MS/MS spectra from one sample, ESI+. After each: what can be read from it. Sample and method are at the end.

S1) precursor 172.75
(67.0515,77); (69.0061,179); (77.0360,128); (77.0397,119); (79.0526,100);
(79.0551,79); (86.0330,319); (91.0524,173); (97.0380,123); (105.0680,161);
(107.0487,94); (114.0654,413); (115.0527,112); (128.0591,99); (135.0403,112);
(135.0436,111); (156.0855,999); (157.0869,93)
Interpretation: Formula: undetermined. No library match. Observed at 787 s.

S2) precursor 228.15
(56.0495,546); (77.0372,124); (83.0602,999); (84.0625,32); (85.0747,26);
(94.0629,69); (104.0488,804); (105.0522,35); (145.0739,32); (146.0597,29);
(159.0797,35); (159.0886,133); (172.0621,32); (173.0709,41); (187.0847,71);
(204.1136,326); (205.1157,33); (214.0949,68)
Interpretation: Small ions: 83.0602 C4H7N2+, 56.0495 C3H6N+. Formula: undetermined. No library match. Observed at 787 s.

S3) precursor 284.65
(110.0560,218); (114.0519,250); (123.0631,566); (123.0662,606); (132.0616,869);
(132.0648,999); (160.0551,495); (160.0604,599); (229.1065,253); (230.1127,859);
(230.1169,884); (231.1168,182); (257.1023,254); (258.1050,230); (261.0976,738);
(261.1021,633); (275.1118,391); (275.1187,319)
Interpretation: Formula: undetermined. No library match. Observed at 787 s.

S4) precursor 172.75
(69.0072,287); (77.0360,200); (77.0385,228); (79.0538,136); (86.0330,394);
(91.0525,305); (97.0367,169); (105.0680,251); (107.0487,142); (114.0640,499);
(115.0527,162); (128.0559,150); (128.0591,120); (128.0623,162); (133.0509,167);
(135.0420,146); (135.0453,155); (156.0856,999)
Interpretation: Formula: undetermined. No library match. Observed at 788 s.

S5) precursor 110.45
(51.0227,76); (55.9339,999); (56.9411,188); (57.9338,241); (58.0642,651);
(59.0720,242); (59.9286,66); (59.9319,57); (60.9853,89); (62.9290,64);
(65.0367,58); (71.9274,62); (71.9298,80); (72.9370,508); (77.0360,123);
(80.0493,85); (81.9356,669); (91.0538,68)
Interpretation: Formula: undetermined. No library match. Observed at 788 s.

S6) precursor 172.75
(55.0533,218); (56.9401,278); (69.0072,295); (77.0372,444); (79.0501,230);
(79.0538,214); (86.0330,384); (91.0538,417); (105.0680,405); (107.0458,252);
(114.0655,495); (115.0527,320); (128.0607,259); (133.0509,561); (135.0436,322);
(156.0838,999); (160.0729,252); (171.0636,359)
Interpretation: Formula: undetermined. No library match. Observed at 788 s.

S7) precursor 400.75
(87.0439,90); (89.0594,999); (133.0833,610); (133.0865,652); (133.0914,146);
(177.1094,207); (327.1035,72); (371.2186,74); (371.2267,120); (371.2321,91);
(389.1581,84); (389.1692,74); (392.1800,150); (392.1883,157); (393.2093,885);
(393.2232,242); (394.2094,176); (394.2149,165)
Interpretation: Small ions: 89.0594 C4H9O2+, 87.0439 C4H7O2+. Possible markers: 89.0594 (polyethylene glycol unit). Formula: undetermined. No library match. Observed at 789 s.

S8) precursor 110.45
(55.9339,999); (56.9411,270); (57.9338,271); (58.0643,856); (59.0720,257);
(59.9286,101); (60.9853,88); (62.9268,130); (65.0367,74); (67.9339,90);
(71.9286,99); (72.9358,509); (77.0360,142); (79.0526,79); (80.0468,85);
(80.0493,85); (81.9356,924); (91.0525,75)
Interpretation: Formula: undetermined. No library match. Observed at 789 s.

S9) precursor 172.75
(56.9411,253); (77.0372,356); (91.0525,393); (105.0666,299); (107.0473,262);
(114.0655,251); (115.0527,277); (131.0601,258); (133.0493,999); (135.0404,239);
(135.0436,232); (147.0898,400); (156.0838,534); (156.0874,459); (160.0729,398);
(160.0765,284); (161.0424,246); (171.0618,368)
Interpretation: Formula: undetermined. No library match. Observed at 789 s.

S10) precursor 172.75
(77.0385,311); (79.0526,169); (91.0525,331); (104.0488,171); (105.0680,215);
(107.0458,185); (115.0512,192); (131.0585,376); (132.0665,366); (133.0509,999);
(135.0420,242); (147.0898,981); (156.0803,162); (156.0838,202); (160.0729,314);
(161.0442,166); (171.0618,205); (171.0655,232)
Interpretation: Formula: undetermined. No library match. Observed at 790 s.

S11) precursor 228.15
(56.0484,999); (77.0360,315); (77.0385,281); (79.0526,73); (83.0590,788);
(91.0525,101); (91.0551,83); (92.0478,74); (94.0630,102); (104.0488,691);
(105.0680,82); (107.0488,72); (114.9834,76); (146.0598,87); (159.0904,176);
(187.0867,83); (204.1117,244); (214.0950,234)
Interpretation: Small ions: 77.0385 C6H5+. Formula: undetermined. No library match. Observed at 790 s.

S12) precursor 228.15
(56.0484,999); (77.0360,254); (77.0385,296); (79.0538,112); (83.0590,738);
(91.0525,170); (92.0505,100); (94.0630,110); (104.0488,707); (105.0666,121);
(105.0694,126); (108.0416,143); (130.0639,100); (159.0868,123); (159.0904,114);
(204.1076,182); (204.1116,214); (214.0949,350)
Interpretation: Small ions: 79.0538 C6H7+, 77.0385 C6H5+. Formula: undetermined. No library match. Observed at 791 s.

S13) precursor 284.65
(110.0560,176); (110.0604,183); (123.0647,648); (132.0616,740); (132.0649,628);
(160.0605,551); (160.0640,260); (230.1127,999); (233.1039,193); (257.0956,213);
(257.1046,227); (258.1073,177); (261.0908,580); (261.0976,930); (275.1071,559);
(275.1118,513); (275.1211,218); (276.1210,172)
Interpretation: Formula: undetermined. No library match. Observed at 791 s.

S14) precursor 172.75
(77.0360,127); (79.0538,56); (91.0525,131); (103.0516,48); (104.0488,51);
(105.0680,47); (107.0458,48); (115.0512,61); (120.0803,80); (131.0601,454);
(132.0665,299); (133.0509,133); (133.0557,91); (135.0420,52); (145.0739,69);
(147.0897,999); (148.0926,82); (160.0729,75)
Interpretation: Formula: undetermined. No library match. Observed at 791 s.

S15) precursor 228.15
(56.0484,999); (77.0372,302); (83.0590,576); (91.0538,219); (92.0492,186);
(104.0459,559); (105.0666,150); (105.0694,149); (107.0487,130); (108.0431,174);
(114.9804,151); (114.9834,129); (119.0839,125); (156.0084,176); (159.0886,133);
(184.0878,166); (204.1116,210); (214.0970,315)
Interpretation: Small ions: 92.0492 C6H6N+. Formula: undetermined. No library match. Observed at 791 s.

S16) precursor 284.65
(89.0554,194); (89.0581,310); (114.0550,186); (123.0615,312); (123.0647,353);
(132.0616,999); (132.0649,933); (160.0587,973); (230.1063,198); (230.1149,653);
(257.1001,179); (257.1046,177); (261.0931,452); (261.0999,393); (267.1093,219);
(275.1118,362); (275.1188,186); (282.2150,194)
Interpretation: Formula: undetermined. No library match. Observed at 791 s.

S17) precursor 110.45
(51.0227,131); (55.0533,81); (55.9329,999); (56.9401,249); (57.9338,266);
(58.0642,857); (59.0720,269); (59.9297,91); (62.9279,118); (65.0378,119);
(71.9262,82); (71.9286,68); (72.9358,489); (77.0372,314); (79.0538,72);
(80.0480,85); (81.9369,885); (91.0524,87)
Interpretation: Formula: undetermined. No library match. Observed at 792 s.

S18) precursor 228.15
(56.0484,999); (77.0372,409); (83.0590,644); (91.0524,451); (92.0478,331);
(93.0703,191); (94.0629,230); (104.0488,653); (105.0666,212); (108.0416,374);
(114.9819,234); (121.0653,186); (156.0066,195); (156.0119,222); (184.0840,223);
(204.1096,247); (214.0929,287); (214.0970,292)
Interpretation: Small ions: 93.0703 C7H9+. Formula: undetermined. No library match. Observed at 792 s.

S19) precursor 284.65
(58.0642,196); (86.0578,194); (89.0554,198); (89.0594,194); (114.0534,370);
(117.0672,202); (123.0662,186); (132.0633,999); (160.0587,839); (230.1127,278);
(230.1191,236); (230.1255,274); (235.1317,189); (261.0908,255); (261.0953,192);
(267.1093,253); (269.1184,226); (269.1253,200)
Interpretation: Formula: undetermined. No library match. Observed at 792 s.

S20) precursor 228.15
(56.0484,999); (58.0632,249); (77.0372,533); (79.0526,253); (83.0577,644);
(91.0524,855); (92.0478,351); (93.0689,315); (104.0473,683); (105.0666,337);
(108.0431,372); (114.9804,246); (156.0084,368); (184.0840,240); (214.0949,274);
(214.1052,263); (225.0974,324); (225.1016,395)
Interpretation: Formula: undetermined. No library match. Observed at 793 s.

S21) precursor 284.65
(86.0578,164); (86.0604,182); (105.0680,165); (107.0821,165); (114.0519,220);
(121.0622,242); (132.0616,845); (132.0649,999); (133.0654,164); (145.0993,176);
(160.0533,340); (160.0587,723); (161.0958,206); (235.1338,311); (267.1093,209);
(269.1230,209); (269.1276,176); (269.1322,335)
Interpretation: Formula: undetermined. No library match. Observed at 793 s.

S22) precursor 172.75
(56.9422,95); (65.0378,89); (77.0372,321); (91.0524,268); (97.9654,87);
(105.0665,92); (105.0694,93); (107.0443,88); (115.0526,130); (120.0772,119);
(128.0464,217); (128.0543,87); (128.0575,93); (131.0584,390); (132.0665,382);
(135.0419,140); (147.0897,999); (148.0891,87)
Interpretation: Formula: undetermined. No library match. Observed at 793 s.

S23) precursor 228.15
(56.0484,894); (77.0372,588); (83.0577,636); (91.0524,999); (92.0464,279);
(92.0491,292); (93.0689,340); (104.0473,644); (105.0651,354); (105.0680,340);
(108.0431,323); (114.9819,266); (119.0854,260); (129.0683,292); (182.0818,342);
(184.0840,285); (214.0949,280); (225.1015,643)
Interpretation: Small ions: 119.0854 C9H11+, 92.0491 C6H6N+. Formula: undetermined. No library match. Observed at 793 s.

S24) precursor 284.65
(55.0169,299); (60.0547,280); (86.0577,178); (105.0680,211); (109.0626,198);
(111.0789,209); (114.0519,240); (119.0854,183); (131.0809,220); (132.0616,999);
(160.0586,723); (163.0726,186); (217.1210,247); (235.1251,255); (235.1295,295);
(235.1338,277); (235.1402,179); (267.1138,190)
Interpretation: Formula: undetermined. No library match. Observed at 793 s.

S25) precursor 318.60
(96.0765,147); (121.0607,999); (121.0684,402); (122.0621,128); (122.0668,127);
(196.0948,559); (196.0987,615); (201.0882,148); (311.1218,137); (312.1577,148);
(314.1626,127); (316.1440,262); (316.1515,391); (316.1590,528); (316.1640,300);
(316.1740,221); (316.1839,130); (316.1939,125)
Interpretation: Formula: undetermined. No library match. Observed at 793 s.

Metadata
Species named by the depositors: Water
This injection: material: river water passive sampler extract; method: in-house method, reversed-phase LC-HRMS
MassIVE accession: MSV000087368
